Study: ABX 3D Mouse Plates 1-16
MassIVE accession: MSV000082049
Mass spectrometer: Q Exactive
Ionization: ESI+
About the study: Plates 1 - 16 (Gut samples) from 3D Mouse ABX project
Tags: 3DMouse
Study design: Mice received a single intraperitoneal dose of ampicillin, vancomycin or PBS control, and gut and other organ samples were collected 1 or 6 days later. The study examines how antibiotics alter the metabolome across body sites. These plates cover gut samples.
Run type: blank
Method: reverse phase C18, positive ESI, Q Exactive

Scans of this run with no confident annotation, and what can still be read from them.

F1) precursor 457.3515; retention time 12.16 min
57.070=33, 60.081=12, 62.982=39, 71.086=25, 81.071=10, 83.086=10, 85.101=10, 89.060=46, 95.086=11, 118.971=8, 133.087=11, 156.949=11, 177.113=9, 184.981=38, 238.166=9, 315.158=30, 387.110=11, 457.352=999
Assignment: By mass alone: 133.087 C6H13O3+, 95.086 C7H11+, 89.060 C4H9O2+, 85.101 C6H13+, 83.086 C6H11+, 81.071 C6H9+, 71.086 C5H11+, 60.081 C3H10N+, 57.070 C4H9+.

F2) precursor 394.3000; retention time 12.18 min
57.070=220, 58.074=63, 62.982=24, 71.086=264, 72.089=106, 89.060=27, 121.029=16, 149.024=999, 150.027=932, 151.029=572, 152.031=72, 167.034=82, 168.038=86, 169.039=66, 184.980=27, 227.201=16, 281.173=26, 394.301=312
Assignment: By mass alone: 71.086 C5H11+, 57.070 C4H9+.

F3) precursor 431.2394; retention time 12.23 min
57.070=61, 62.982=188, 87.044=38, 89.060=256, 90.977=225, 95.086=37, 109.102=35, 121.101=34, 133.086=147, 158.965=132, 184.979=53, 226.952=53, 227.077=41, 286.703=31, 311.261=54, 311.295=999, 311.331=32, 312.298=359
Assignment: By mass alone: 89.060 C4H9O2+, 57.070 C4H9+.
